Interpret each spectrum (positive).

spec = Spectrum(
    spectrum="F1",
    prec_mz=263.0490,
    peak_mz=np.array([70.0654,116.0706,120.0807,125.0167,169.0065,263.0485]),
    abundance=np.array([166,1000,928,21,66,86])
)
Candidate ion formulas, none certain: C12H11N2O3S+ 0.87. Top candidate: [M+H]+ of C12H10N2O3S. Fragments with one fitting formula: 120.0807 C8H10N+. Commonly read as 120.0807 (phenylalanine immonium), though other structures fit. Observed at 2.4 min.

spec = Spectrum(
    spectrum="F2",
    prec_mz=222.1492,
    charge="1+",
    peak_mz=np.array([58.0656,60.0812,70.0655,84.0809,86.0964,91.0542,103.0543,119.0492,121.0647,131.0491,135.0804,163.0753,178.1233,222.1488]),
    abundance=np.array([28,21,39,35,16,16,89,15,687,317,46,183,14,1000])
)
[M]+ of C13H20NO2, probably [(2S)-1-methoxy-1-oxo-3-phenylpropan-2-yl]-trimethylazanium, COC(=O)C(Cc1ccccc1)[N+](C)(C)C. (p = 0.70). Observed at 2.4 min.
Possible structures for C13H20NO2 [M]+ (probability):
- [(2S)-1-methoxy-1-oxo-3-phenylpropan-2-yl]-trimethylazanium, COC(=O)C(Cc1ccccc1)[N+](C)(C)C 0.70
- not listed 0.30
Peak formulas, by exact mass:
- 58.0656 = C3H8N+
- 70.0655 = C4H8N+
- 84.0809 = C5H10N+
- 103.0543 = C8H7+
- 121.0647 = C8H9O+
- 135.0804 = C9H11O+ (C4H9NO lost)
- 163.0753 = C10H11O2+ (piece *C(Cc1ccccc1)C(=O)OC)
- 222.1488 = precursor

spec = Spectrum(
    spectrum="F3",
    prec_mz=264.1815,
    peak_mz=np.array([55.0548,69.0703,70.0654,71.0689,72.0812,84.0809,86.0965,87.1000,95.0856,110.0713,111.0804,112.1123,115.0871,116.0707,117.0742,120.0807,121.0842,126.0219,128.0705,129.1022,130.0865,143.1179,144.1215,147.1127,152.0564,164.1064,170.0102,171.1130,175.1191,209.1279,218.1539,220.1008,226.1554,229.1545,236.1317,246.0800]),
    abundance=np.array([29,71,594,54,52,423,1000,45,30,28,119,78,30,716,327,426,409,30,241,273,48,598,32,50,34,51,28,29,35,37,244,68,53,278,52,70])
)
Fragments with one fitting formula: 143.1179 C7H15N2O+, 129.1022 C6H13N2O+, 116.0707 C5H10NO2+, 112.1123 C7H14N+, 86.0965 C5H12N+, 84.0809 C5H10N+, 72.0812 C4H10N+, 70.0654 C4H8N+, 69.0703 C5H9+. Commonly read as 86.0965 (leucine or isoleucine immonium), 84.0809 (lysine or pipecolate immonium), 70.0654 (proline immonium), though other structures fit. Observed at 2.4 min.

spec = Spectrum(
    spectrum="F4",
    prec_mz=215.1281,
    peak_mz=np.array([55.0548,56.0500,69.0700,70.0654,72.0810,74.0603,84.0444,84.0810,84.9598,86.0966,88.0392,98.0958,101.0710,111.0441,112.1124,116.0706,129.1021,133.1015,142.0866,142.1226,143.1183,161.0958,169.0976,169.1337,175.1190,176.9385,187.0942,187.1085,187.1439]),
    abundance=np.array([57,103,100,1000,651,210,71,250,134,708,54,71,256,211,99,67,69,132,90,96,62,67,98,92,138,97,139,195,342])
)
Fragments with one fitting formula: 169.1337 C9H17N2O+, 169.0976 C8H13N2O2+, 143.1183 C7H15N2O+, 142.1226 C8H16NO+, 142.0866 C7H12NO2+, 112.1124 C7H14N+, 111.0441 C6H7O2+, 98.0958 C6H12N+, 86.0966 C5H12N+, 84.0810 C5H10N+, 72.0810 C4H10N+, 70.0654 C4H8N+, 69.0700 C5H9+, 56.0500 C3H6N+, 55.0548 C4H7+. Commonly read as 86.0966 (leucine or isoleucine immonium), 84.0810 (lysine or pipecolate immonium), 70.0654 (proline immonium), though other structures fit. Observed at 2.4 min.

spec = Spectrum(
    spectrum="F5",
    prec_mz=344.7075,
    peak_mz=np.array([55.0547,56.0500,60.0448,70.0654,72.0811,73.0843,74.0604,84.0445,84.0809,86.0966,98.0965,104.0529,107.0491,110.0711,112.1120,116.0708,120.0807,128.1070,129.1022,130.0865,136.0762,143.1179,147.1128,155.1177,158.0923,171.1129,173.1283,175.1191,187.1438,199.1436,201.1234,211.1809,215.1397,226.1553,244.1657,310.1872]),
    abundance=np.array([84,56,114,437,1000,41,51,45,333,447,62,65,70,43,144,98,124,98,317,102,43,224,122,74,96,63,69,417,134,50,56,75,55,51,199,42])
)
Fragments with one fitting formula: 143.1179 C7H15N2O+, 130.0865 C6H12NO2+, 129.1022 C6H13N2O+, 128.1070 C7H14NO+, 120.0807 C8H10N+, 116.0708 C5H10NO2+, 112.1120 C7H14N+, 107.0491 C7H7O+, 98.0965 C6H12N+, 86.0966 C5H12N+, 84.0809 C5H10N+, 74.0604 C3H8NO+, 72.0811 C4H10N+, 70.0654 C4H8N+, 60.0448 C2H6NO+, 56.0500 C3H6N+, 55.0547 C4H7+. Commonly read as 86.0966 (leucine or isoleucine immonium), 84.0809 (lysine or pipecolate immonium), 70.0654 (proline immonium), though other structures fit. Observed at 2.4 min.

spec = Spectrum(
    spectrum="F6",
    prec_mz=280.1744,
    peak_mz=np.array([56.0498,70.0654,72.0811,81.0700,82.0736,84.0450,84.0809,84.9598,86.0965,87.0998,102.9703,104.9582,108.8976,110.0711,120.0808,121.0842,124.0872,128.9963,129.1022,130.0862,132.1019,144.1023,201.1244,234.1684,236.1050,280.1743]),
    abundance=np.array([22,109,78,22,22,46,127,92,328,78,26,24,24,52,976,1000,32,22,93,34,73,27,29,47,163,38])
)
Fragments with one fitting formula: 132.1019 C6H14NO2+, 129.1022 C6H13N2O+, 120.0808 C8H10N+, 110.0711 C5H8N3+, 86.0965 C5H12N+, 84.0809 C5H10N+, 72.0811 C4H10N+, 70.0654 C4H8N+. Commonly read as 120.0808 (phenylalanine immonium), 86.0965 (leucine or isoleucine immonium), though other structures fit. Observed at 2.5 min.

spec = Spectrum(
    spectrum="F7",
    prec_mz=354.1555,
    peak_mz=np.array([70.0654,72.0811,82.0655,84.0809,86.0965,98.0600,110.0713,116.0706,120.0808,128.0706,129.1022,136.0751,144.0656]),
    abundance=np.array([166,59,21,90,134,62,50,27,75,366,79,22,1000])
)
Candidate ion formulas, none certain: C18H20N5O3+ 0.11. Fragments with one fitting formula: 144.0656 C6H10NO3+, 129.1022 C6H13N2O+, 128.0706 C6H10NO2+, 120.0808 C8H10N+, 110.0713 C5H8N3+, 98.0600 C5H8NO+, 86.0965 C5H12N+, 84.0809 C5H10N+, 72.0811 C4H10N+, 70.0654 C4H8N+. Commonly read as 70.0654 (proline immonium), though other structures fit. Observed at 2.5 min.

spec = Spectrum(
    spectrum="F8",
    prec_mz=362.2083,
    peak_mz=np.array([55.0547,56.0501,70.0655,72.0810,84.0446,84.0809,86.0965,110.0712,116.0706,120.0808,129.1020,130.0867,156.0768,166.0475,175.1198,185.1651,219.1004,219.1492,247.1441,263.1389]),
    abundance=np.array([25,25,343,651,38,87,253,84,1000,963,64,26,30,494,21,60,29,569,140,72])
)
Likely formula C19H27N3O4 ([M+H]+, ion C19H28N3O4+). Likely class: Carboxylic acids and derivatives. (p = 0.87). Observed at 2.5 min.
Possible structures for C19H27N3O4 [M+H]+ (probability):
- Val-Phe-Pro, CC(C)C(N)C(=O)NC(Cc1ccccc1)C(=O)N1CCCC1C(=O)O 0.43
- not listed 0.57
Peak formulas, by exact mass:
- 70.0655 = C4H8N+
- 72.0810 = C4H10N+
- 84.0809 = C5H10N+
- 86.0965 = C5H12N+
- 110.0712 = C5H8N3+
- 116.0706 = C5H10NO2+
- 120.0808 = C8H10N+
- 129.1020 = C6H13N2O+
- 185.1651 = C10H21N2O+
- 219.1492 = C13H19N2O+
- 247.1441 = C14H19N2O2+
- 263.1389 = C14H19N2O3+ (C5H9NO lost)

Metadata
Source given for the study: environmental samples
Acquired on: Q Exactive
This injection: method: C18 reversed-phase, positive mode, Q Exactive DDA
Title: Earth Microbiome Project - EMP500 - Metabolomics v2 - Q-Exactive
